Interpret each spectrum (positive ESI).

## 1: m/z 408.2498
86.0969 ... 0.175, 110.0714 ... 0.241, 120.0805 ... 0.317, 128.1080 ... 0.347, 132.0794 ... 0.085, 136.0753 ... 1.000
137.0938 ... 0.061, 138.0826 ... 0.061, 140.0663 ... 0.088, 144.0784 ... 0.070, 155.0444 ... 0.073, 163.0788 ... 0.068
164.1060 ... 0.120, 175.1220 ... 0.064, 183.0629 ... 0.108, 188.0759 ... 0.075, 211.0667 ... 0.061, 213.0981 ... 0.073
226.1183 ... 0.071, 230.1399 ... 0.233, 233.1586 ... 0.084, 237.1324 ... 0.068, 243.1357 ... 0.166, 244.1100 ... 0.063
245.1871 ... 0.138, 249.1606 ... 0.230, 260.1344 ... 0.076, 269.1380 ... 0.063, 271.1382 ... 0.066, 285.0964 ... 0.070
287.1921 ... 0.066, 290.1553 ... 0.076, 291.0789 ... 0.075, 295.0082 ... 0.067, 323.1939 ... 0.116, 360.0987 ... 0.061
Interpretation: Ion C21H34N3O5+, likely [M+H]+ of C21H33N3O5; structure open. This scan alone may not settle the call. Retention 3.3 min.
Candidates for C21H33N3O5 [M+H]+, with the chance of each: Tyr-Leu-Leu, CC(C)CC(NC(=O)C(CC(C)C)NC(=O)C(N)Cc1ccc(O)cc1)C(=O)O, p=19% | Neurotensin 11-13, CCC(C)C(NC(=O)C(N)Cc1ccc(O)cc1)C(=O)NC(CC(C)C)C(=O)O, p=7% | Tyr-Ile-Ile, CCC(C)C(NC(=O)C(NC(=O)C(N)Cc1ccc(O)cc1)C(C)CC)C(=O)O, p=6% | Leu-Tyr-Ile, CCC(C)C(NC(=O)C(Cc1ccc(O)cc1)NC(=O)C(N)CC(C)C)C(=O)O, p=6% | Tyr-Leu-Ile, CCC(C)C(NC(=O)C(CC(C)C)NC(=O)C(N)Cc1ccc(O)cc1)C(=O)O, p=6% | other, p=56%

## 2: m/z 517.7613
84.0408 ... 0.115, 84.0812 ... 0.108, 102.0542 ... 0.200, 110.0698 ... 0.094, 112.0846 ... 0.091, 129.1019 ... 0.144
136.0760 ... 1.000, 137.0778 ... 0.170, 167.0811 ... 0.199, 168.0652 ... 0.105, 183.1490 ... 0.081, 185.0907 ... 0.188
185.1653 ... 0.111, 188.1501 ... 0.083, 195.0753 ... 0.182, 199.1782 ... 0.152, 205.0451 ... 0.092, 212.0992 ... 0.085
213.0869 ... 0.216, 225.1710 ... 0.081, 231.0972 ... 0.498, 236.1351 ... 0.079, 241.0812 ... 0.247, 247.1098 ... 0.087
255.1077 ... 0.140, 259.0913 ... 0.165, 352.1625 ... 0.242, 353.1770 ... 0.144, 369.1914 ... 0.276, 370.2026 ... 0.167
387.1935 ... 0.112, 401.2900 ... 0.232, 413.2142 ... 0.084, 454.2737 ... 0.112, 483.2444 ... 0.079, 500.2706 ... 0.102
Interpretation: Low-mass fragments fit 168.0652 C8H10NO3+, 167.0811 C8H11N2O2+, 129.1019 C6H13N2O+, 102.0542 C4H8NO2+. Retention 3.3 min.

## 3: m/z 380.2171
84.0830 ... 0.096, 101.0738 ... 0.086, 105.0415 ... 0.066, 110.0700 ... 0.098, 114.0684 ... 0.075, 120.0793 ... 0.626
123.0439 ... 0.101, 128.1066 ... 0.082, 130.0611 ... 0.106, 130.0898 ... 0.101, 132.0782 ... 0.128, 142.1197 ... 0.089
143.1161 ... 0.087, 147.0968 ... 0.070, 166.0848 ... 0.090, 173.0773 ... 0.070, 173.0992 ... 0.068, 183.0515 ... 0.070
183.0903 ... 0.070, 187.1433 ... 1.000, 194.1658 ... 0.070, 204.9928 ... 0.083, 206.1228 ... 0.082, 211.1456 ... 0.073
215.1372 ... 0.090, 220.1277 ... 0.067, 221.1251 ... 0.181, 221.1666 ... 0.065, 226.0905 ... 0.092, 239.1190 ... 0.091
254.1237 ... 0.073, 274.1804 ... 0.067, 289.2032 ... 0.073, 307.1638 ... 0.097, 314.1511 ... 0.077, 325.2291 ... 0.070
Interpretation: Fragments: 187.1433 C9H19N2O2+, 130.0611 C4H8N3O2+, 123.0439 C7H7O2+. Best ion formula, uncertain: C19H30N3O5+. Retention 3.2 min.
Candidates for C19H29N3O5 [M+H]+, with the chance of each: Thr-Leu-Phe, CC(C)CC(NC(=O)C(N)C(C)O)C(=O)NC(Cc1ccccc1)C(=O)O, p=23% | Thr-Ile-Phe, CCC(C)C(NC(=O)C(N)C(C)O)C(=O)NC(Cc1ccccc1)C(=O)O, p=8% | other, p=69%

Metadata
Source: Mus musculus
Instrument: impact
Material: caecum tissue
Method: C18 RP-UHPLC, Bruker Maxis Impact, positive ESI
Health: healthy
Extract: methanol-water (1:1)
Title: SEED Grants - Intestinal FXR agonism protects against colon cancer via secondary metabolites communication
Tags: SEED Grants, Mouse, GNPS, Metabolomics
MassIVE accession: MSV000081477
